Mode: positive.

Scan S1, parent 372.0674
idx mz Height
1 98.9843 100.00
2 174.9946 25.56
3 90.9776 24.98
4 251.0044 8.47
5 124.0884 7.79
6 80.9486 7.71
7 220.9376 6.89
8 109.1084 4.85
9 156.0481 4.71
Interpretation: Reads as inorganic or metal-containing ion. Retention 4.6 min.

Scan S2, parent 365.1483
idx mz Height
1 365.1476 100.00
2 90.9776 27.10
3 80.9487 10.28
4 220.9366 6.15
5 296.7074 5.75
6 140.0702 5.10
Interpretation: Ion formula C19H22N2NaO4+; adduct and structure open. Another ion of the same compound would help confirm this. Retention 4.7 min.

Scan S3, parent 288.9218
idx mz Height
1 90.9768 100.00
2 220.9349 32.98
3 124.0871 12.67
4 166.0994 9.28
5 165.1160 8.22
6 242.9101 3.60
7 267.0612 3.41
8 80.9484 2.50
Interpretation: Reads as inorganic or metal-containing ion. Retention 4.8 min.

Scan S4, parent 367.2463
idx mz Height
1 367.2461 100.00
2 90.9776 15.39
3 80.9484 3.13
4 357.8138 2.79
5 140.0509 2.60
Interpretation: Tentative composition C21H35O5+. This scan alone may not settle the call. Retention 4.8 min.

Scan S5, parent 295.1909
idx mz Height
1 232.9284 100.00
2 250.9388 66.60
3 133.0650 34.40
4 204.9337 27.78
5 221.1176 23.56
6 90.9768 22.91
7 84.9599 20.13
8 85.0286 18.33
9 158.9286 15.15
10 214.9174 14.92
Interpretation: Tentative composition C17H27O4+. The call may need more than this one scan. Some main peaks are unassigned, so the spectrum may be mixed. Retention 4.8 min.

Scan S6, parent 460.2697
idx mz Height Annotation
1 119.0857 100.00 C9H11+
2 135.0805 24.41 C9H11O+
3 120.0889 11.22
4 107.0856 5.23 C8H11+
5 415.2116 3.67
6 136.0839 2.83
7 129.0547 2.76
8 281.1380 2.71
9 147.0653 2.10
Interpretation: Tentative composition C26H38NO6+. This scan alone may not settle the call. Retention 4.8 min.

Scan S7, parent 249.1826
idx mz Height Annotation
1 249.1826 100.00 C14H26NaO2+ precursor
2 81.0702 48.93 C6H9+
3 79.0545 24.99 C6H7+
4 124.0884 15.37
5 87.0199 10.18
6 125.0917 5.90
7 80.9485 5.76
8 135.0818 5.47
9 84.9604 5.40
10 170.0576 4.82
Interpretation: Ion C14H26NaO2+, likely [M+Na]+ of C14H26O2; structure open. Another ion of the same compound would help confirm this. Retention 4.9 min.

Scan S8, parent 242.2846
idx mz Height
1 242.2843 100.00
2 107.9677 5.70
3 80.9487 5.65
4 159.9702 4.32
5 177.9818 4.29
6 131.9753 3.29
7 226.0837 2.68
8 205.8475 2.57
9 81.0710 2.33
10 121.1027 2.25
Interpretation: Tentative composition C16H36N+. Retention 4.9 min.

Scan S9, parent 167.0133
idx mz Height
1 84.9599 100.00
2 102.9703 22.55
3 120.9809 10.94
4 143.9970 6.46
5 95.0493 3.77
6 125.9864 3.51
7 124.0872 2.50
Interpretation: Reads as inorganic or metal-containing ion. Retention 4.9 min.

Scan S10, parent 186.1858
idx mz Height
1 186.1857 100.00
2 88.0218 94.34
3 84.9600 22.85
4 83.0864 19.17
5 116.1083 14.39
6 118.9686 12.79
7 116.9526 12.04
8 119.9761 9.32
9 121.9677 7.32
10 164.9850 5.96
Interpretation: Ion formula C11H24NO+; adduct and structure open. This scan alone may not settle the call. Some main peaks are unassigned, so the spectrum may be mixed. Retention 4.9 min.

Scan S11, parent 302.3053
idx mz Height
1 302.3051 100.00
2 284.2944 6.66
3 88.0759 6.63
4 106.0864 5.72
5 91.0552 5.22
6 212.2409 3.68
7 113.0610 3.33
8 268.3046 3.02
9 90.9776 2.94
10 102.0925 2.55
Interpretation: Ion formula C18H40NO2+; adduct and structure open. Retention 5.0 min.

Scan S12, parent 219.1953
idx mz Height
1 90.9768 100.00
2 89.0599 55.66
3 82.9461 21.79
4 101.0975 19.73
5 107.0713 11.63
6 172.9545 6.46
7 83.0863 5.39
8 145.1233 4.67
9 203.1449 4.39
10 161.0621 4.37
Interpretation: Ion C12H27O3+, likely [M+H]+ of C12H26O3; structure open. Retention 5.0 min.

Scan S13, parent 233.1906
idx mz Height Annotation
1 233.1904 100.00 C16H25O+ precursor
2 217.1590 10.57 C15H21O+
3 124.0870 2.29
4 218.1655 2.02 C15H22O+•
5 165.0662 1.39
6 88.0226 1.31
7 179.1080 0.95
8 170.9595 0.57
9 193.1349 0.57
Interpretation: Tentative composition C16H25O+. Retention 5.0 min.
Possible structures for C16H24O [M+H]+ (probability): 0.17 1-(3,5-ditert-butylphenyl)ethanone, CC(=O)c1cc(C(C)(C)C)cc(C(C)(C)C)c1 | 0.83 other

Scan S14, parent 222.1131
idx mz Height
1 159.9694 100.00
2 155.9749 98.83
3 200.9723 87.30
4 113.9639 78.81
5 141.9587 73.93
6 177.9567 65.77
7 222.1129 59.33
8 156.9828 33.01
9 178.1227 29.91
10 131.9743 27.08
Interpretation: Tentative composition C12H16NO3+. The call may need more than this one scan. Some main peaks are unassigned, so the spectrum may be mixed. Retention 5.0 min.

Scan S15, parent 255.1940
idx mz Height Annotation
1 255.1973 100.00 C15H27O3+ precursor
2 195.1388 62.30 C12H19O2+
3 80.9487 38.53
4 109.1022 34.77 C8H13+
5 129.9889 20.84
6 95.0864 17.21 C7H11+
7 214.2554 15.95
8 81.0707 11.72 C6H9+
9 83.0862 11.59 C6H11+
10 120.9879 11.57
Interpretation: Tentative composition C15H27O3+. May be an in-source fragment. Retention 5.0 min.

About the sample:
Sample origin: Zea mays
MS platform: Q-Exactive
Study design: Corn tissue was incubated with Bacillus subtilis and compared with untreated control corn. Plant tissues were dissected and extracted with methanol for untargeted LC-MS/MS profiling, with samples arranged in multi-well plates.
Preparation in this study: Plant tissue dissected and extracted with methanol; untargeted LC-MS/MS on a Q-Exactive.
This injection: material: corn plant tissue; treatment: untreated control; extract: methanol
Project: Corn-Bacillus Interaction V
Repository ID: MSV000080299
